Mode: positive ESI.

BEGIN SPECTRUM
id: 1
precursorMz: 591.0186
[120.0816,139] C8H10N+
[307.0010,1000]
[308.0091,190]
[308.9998,629]
[325.0134,155]
[340.9657,102]
[382.9588,125]
[386.9414,127]
[417.3777,122]
[536.4931,102]
END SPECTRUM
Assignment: [2M+Na]+ of C10H9ClN4O2S, probably Sulfachloropyridazine, Nc1ccc(S(=O)(=O)Nc2ccc(Cl)nn2)cc1. Another ion of the same compound would help confirm this. Estimated probability 0.85. Retention 2.7 min.

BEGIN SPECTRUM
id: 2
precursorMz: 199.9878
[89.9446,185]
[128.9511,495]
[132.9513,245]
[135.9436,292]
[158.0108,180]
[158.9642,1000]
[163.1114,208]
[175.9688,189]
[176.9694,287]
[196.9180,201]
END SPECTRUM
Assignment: Reads as inorganic or metal-containing ion. This scan alone may not settle the call. Estimated probability 0.75. Retention 3.7 min.

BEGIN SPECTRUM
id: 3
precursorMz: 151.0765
[106.0443,174]
[107.0850,727] C8H11+
[107.9106,37]
[118.9634,130]
[134.9831,128]
[151.0771,1000] C9H11O2+ (precursor)
END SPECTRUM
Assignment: Likely formula C9H10O2 ([M+H]+, ion C9H11O2+). Estimated probability 0.88. Retention 3.8 min.
Possible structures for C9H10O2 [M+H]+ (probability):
Hydrocinnamic acid, O=C(O)CCc1ccccc1: 0.26
3,5-dimethylbenzoic acid, Cc1cc(C)cc(C(=O)O)c1: 0.07
2,4-dimethylbenzoic acid, Cc1ccc(C(=O)O)c(C)c1: 0.04
not listed: 0.63

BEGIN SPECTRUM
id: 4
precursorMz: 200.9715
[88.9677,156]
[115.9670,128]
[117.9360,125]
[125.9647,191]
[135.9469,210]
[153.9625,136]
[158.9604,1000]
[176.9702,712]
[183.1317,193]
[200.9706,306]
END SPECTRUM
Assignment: Precursor loses C2H2O to 158.9604. Formula candidates: C3H7O6P2+, score 0.46. Retention 3.9 min.

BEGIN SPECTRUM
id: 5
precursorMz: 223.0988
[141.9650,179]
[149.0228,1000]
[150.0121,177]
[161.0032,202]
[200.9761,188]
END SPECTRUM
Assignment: Formula candidates: C12H15O4+, score 0.22. Retention 4.1 min.

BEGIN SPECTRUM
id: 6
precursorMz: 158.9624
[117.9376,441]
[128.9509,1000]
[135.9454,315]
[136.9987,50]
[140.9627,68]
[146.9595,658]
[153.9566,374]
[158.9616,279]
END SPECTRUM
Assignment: Reads as inorganic or metal-containing ion. Estimated probability 0.80. Retention 4.3 min.

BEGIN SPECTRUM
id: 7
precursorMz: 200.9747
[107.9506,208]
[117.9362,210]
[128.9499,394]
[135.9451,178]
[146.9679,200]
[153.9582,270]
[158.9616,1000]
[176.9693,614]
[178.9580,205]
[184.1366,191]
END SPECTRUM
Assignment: Reads as inorganic or metal-containing ion. Estimated probability 0.80. Retention 4.7 min.

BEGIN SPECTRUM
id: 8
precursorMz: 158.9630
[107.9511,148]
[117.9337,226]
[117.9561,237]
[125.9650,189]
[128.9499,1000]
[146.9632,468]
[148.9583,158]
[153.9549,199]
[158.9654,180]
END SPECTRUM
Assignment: Reads as inorganic or metal-containing ion. Estimated probability 0.80. Retention 4.8 min.

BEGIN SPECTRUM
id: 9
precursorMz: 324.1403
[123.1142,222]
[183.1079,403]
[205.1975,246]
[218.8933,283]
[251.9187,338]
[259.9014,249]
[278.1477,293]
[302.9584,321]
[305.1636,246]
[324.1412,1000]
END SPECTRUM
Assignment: Tentative composition C14H23NNaO6+. This scan alone may not settle the call. Some main peaks are unassigned, so the spectrum may be mixed. Retention 5.1 min.

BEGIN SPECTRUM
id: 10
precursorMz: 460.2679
[119.0859,1000] C9H11+
[135.0809,229] C9H11O+
[147.0722,71]
[177.0936,77] C11H13O2+
[258.0718,79]
[279.1327,101]
[281.1395,145] C15H21O5+
[415.2124,936] C24H31O6+
[416.2192,201]
[460.2719,436] C26H38NO6+ (precursor)
END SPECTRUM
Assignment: Tentative composition C26H38NO6+. Estimated probability 0.59. Retention 5.1 min.

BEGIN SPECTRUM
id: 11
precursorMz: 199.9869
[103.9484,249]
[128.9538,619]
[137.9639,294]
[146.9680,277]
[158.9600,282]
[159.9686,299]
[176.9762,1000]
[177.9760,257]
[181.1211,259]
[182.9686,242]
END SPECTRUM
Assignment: Reads as inorganic or metal-containing ion. This scan alone may not settle the call. Estimated probability 0.76. Retention 5.1 min.

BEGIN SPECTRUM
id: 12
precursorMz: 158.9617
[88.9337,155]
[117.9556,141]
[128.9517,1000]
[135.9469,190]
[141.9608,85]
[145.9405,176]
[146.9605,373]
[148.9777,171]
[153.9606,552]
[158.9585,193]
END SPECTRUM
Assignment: Reads as inorganic or metal-containing ion. Estimated probability 0.80. Retention 5.3 min.

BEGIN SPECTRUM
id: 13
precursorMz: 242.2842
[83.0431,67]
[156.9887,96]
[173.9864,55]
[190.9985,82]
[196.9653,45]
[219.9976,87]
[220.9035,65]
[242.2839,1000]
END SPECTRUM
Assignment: Tentative composition C16H36N+. This scan alone may not settle the call. Retention 5.6 min.

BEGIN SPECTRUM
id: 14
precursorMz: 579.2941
[221.0219,49]
[245.0806,115]
[295.0086,70]
[301.1405,1000] C16H22NaO4+
[302.1427,180]
[303.1472,53]
[319.1539,55]
[498.7890,77]
[519.7007,59]
[571.3243,51]
END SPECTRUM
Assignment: Likely formula C16H22O4 ([2M+Na]+, ion C32H44NaO8+). Another ion of the same compound would help confirm this. Estimated probability 0.76. Retention 6.0 min.

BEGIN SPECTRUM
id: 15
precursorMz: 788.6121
[184.0735,1000] C5H15NO4P+
[786.5955,173]
[786.6383,105]
[788.6038,272]
END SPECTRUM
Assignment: Likely formula C44H86NO8P ([M+H]+, ion C44H87NO8P+). Class: Glycerophospholipids. Estimated probability 0.93. Retention 6.4 min.

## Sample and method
Sample origin: Homo sapiens
Acquired on: maXis
Study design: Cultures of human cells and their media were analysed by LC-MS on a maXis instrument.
Preparation in this study: Extraction followed a lab SOP for saliva extraction; LC-MS/MS on a maXis instrument.
Sample: method: maXis; material: cell culture
Dataset: Human cell cultures
Repository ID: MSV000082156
